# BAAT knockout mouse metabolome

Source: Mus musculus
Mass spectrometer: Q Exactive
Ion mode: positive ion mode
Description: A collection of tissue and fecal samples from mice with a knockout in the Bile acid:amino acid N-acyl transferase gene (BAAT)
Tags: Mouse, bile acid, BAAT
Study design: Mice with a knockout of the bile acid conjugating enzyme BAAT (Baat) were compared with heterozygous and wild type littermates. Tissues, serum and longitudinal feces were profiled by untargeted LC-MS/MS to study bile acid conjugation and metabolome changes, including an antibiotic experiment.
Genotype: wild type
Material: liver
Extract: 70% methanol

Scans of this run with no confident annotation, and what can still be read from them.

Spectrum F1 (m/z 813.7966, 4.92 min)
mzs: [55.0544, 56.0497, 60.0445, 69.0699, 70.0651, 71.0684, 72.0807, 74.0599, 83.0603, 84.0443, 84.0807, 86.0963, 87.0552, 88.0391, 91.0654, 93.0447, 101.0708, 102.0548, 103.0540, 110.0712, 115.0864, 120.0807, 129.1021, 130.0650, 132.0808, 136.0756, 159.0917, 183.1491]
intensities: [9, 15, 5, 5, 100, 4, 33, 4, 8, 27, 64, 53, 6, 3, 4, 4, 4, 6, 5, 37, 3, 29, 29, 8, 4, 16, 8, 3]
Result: Small ions: 159.0917 C10H11N2+, 136.0756 C8H10NO+, 130.0650 C9H8N+, 110.0712 C5H8N3+, 102.0548 C4H8NO2+, 87.0552 C3H7N2O+, 86.0963 C5H12N+, 84.0807 C5H10N+, 84.0443 C4H6NO+, 83.0603 C4H7N2+, 72.0807 C4H10N+, 70.0651 C4H8N+, 69.0699 C5H9+, 60.0445 C2H6NO+, 56.0497 C3H6N+, 55.0544 C4H7+. Often a marker: 136.0756 (tyrosine immonium), 110.0712 (histidine immonium), 86.0963 (leucine or isoleucine immonium); isomers are possible. No confident formula. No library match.

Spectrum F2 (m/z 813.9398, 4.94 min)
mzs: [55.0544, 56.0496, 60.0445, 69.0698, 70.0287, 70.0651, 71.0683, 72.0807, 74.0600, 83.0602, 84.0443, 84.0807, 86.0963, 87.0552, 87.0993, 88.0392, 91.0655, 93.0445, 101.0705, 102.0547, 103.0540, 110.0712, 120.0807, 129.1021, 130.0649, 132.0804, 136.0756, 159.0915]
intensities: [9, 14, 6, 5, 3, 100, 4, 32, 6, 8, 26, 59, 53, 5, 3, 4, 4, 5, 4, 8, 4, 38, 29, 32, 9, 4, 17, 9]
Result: Small ions: 159.0915 C10H11N2+, 136.0756 C8H10NO+, 130.0649 C9H8N+, 110.0712 C5H8N3+, 102.0547 C4H8NO2+, 87.0552 C3H7N2O+, 86.0963 C5H12N+, 84.0807 C5H10N+, 84.0443 C4H6NO+, 83.0602 C4H7N2+, 74.0600 C3H8NO+, 72.0807 C4H10N+, 70.0651 C4H8N+, 60.0445 C2H6NO+, 56.0496 C3H6N+, 55.0544 C4H7+. Often a marker: 136.0756 (tyrosine immonium), 110.0712 (histidine immonium), 86.0963 (leucine or isoleucine immonium); isomers are possible. No confident formula. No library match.

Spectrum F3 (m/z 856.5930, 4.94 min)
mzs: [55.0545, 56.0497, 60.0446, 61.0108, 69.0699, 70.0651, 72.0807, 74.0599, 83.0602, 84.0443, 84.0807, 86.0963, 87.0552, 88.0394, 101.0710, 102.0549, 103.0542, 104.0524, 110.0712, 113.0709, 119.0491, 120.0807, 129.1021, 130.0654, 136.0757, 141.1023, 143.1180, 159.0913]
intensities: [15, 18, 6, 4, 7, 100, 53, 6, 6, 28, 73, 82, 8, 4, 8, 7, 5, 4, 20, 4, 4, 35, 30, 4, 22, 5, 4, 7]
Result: Small ions: 159.0913 C10H11N2+, 141.1023 C7H13N2O+, 136.0757 C8H10NO+, 110.0712 C5H8N3+, 103.0542 C8H7+, 102.0549 C4H8NO2+, 101.0710 C4H9N2O+, 87.0552 C3H7N2O+, 86.0963 C5H12N+, 84.0807 C5H10N+, 84.0443 C4H6NO+, 83.0602 C4H7N2+, 74.0599 C3H8NO+, 72.0807 C4H10N+, 70.0651 C4H8N+, 69.0699 C5H9+, 60.0446 C2H6NO+, 56.0497 C3H6N+, 55.0545 C4H7+. Often a marker: 136.0757 (tyrosine immonium), 110.0712 (histidine immonium), 86.0963 (leucine or isoleucine immonium); isomers are possible. No confident formula. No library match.

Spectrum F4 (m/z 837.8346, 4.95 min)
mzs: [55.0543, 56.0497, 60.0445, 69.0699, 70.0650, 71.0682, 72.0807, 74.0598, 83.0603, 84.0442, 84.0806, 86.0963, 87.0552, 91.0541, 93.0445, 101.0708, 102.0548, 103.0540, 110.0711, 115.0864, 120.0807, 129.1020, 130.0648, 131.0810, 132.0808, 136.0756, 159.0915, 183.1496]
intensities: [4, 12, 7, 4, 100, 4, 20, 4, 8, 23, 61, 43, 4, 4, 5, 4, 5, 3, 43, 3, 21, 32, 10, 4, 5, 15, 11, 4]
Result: Small ions: 159.0915 C10H11N2+, 136.0756 C8H10NO+, 132.0808 C9H10N+, 130.0648 C9H8N+, 110.0711 C5H8N3+, 102.0548 C4H8NO2+, 93.0445 C5H5N2+, 86.0963 C5H12N+, 84.0806 C5H10N+, 84.0442 C4H6NO+, 83.0603 C4H7N2+, 72.0807 C4H10N+, 70.0650 C4H8N+, 60.0445 C2H6NO+, 56.0497 C3H6N+. Often a marker: 136.0756 (tyrosine immonium), 110.0711 (histidine immonium), 86.0963 (leucine or isoleucine immonium); isomers are possible. No confident formula. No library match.

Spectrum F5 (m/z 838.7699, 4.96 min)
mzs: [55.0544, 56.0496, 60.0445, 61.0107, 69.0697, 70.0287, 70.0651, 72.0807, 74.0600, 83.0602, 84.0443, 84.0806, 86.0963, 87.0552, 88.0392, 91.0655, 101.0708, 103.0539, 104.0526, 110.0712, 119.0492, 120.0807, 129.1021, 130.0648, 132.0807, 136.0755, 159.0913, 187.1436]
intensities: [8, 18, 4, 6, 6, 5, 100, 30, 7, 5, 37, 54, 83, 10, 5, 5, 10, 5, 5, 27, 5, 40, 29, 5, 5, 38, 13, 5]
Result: Small ions: 159.0913 C10H11N2+, 136.0755 C8H10NO+, 110.0712 C5H8N3+, 101.0708 C4H9N2O+, 88.0392 C3H6NO2+, 87.0552 C3H7N2O+, 86.0963 C5H12N+, 84.0806 C5H10N+, 84.0443 C4H6NO+, 74.0600 C3H8NO+, 72.0807 C4H10N+, 70.0651 C4H8N+, 70.0287 C3H4NO+, 69.0697 C5H9+, 56.0496 C3H6N+, 55.0544 C4H7+. Often a marker: 136.0755 (tyrosine immonium), 110.0712 (histidine immonium), 86.0963 (leucine or isoleucine immonium); isomers are possible. No confident formula. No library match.

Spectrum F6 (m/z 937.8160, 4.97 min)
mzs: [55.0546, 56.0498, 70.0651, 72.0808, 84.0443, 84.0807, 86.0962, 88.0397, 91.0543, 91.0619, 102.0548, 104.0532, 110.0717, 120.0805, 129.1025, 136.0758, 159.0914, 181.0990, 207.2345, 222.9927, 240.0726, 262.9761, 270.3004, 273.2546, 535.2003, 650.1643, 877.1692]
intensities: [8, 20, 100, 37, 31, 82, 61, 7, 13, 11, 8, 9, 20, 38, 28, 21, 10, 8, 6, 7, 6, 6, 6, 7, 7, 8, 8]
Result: Small ions: 159.0914 C10H11N2+, 136.0758 C8H10NO+, 102.0548 C4H8NO2+, 91.0543 C7H7+, 88.0397 C3H6NO2+, 86.0962 C5H12N+, 84.0807 C5H10N+, 84.0443 C4H6NO+, 72.0808 C4H10N+, 70.0651 C4H8N+, 56.0498 C3H6N+, 55.0546 C4H7+. Often a marker: 136.0758 (tyrosine immonium), 86.0962 (leucine or isoleucine immonium), 84.0807 (lysine or pipecolate immonium); isomers are possible. No confident formula. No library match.

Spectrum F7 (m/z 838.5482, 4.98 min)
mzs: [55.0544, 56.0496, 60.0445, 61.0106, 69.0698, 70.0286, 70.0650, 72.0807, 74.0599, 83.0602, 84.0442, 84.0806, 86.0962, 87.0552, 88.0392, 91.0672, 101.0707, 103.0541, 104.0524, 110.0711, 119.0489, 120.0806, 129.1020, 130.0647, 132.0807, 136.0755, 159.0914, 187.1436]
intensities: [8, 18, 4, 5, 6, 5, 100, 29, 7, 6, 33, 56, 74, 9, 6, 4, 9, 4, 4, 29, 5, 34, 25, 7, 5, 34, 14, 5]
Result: Small ions: 159.0914 C10H11N2+, 136.0755 C8H10NO+, 132.0807 C9H10N+, 130.0647 C9H8N+, 110.0711 C5H8N3+, 101.0707 C4H9N2O+, 88.0392 C3H6NO2+, 87.0552 C3H7N2O+, 86.0962 C5H12N+, 84.0806 C5H10N+, 84.0442 C4H6NO+, 83.0602 C4H7N2+, 74.0599 C3H8NO+, 72.0807 C4H10N+, 70.0650 C4H8N+, 70.0286 C3H4NO+, 69.0698 C5H9+, 56.0496 C3H6N+, 55.0544 C4H7+. Often a marker: 136.0755 (tyrosine immonium), 110.0711 (histidine immonium), 86.0962 (leucine or isoleucine immonium); isomers are possible. No confident formula. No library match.

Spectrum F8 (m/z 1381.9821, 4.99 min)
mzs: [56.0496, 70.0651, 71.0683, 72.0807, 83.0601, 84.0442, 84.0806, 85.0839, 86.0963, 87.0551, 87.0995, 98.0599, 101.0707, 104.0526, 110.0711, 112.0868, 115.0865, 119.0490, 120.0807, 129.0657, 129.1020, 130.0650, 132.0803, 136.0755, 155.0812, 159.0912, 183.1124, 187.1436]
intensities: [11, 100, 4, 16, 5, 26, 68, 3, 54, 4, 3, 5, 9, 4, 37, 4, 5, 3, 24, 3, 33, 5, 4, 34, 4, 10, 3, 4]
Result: Small ions: 159.0912 C10H11N2+, 136.0755 C8H10NO+, 115.0865 C5H11N2O+, 110.0711 C5H8N3+, 101.0707 C4H9N2O+, 86.0963 C5H12N+, 84.0806 C5H10N+, 84.0442 C4H6NO+, 72.0807 C4H10N+, 70.0651 C4H8N+, 56.0496 C3H6N+. Often a marker: 136.0755 (tyrosine immonium), 110.0711 (histidine immonium), 86.0963 (leucine or isoleucine immonium); isomers are possible. No confident formula. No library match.
